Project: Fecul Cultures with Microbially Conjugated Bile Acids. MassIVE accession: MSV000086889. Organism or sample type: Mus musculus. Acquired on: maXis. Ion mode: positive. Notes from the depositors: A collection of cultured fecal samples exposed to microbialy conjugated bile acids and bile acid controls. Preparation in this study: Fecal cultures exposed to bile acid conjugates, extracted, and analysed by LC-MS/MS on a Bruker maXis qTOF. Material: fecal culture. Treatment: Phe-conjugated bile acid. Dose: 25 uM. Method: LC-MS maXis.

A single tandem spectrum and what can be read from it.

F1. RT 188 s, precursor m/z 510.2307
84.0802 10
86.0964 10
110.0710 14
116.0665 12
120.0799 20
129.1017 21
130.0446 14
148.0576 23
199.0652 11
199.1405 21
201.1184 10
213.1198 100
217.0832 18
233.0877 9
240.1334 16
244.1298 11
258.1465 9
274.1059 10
Small ions: 120.0799 C8H10N+, 86.0964 C5H12N+, 84.0802 C5H10N+. Often a marker: 120.0799 (phenylalanine immonium); isomers are possible.
